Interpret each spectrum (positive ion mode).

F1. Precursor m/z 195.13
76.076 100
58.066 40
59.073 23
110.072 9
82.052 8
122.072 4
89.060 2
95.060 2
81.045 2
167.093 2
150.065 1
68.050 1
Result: Formula: undetermined. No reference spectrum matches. RT 9.3 min.

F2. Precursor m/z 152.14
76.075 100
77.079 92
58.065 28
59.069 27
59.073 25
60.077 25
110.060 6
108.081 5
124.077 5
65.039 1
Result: Fragments with one fitting formula: 76.075 C3H10NO+, 58.065 C3H8N+. Formula: undetermined. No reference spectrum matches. RT 9.4 min.

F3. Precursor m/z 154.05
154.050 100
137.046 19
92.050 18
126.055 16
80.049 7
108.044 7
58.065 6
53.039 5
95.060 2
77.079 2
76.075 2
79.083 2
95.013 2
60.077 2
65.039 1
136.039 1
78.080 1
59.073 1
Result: Fragments with one fitting formula: 137.046 C5H5N4O+, 126.055 C6H8NO2+, 108.044 C6H6NO+, 95.013 C5H3O2+, 92.050 C6H6N+, 80.049 C5H6N+, 76.075 C3H10NO+, 65.039 C5H5+, 53.039 C4H5+. Formula: undetermined. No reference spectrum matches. RT 9.4 min.

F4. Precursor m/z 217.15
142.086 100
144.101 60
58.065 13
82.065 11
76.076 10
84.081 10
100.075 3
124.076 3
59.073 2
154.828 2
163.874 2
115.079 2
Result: Fragments with one fitting formula: 84.081 C5H10N+, 82.065 C5H8N+, 58.065 C3H8N+. Formula: undetermined. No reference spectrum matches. RT 9.5 min.

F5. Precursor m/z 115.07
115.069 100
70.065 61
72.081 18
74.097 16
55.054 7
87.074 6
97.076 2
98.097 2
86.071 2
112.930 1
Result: Formula: undetermined. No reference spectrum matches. RT 9.4 min.

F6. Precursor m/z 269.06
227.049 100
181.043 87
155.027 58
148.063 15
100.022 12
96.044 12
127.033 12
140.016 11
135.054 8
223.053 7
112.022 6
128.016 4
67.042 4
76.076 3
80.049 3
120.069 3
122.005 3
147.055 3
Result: Fragments with one fitting formula: 96.044 C5H6NO+. Formula: undetermined. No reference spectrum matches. RT 9.4 min.

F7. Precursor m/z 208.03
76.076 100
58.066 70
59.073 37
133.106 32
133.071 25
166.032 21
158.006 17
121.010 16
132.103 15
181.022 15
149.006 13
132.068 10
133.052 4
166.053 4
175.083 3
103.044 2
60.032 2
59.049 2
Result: Formula: undetermined. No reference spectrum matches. RT 9.5 min.

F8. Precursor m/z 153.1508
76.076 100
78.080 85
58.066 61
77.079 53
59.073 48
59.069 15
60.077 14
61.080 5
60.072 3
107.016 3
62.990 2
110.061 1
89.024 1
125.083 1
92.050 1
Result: Composition C6H19N2O2+; not identified further. The selected precursor is its M+2 isotope peak. Confidence 0.91. RT 9.4 min.

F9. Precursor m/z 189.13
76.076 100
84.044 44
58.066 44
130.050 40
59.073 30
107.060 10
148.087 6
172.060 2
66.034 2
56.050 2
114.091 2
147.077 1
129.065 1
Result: Formula: undetermined. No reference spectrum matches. RT 9.5 min.

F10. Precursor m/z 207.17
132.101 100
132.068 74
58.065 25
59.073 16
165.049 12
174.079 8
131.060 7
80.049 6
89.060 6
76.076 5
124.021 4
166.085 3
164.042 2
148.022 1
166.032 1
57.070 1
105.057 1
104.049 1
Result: Fragments with one fitting formula: 89.060 C4H9O2+, 76.076 C3H10NO+, 58.065 C3H8N+. Formula: undetermined. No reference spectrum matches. RT 9.5 min.

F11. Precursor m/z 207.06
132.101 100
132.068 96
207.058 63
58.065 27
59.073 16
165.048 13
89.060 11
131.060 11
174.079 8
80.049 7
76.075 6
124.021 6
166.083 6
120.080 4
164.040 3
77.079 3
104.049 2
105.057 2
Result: Fragments with one fitting formula: 131.060 C8H7N2+, 80.049 C5H6N+, 76.075 C3H10NO+. Formula: undetermined. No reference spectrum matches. RT 9.4 min.

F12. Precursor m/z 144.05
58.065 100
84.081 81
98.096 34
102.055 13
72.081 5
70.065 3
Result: Fragments with one fitting formula: 84.081 C5H10N+. Commonly read as 84.081 (lysine or pipecolate immonium), though other structures fit. Formula: undetermined. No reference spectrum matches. RT 9.5 min.

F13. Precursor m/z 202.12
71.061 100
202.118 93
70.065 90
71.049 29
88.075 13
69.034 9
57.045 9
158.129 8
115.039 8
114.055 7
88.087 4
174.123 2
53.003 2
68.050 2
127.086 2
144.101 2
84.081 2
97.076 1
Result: Fragments with one fitting formula: 158.129 C7H16N3O+, 115.039 C5H7O3+, 114.055 C5H8NO2+, 88.075 C4H10NO+, 71.061 C3H7N2+, 71.049 C4H7O+, 70.065 C4H8N+, 69.034 C4H5O+, 57.045 C2H5N2+. Commonly read as 70.065 (proline immonium), though other structures fit. Formula: undetermined. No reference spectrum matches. RT 9.5 min.

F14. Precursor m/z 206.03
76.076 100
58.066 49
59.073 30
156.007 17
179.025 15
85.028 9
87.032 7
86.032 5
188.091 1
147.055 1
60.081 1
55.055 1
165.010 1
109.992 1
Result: Formula: undetermined. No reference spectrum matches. RT 9.4 min.

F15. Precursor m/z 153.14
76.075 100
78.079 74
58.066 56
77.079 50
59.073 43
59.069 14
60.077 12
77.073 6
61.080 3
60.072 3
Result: Fragments with one fitting formula: 58.066 C3H8N+. Formula: undetermined. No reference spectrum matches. RT 9.5 min.

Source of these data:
Sample origin: Homo sapiens
MS platform: Q Exactive
Material: urine
Method: pHILIC, Q Exactive, positive mode MS/MS
Clinical group: resistant hypertension patients
Smoking: NonSmoker
Extract: chloroform/methanol/water (1:3:1)
Study: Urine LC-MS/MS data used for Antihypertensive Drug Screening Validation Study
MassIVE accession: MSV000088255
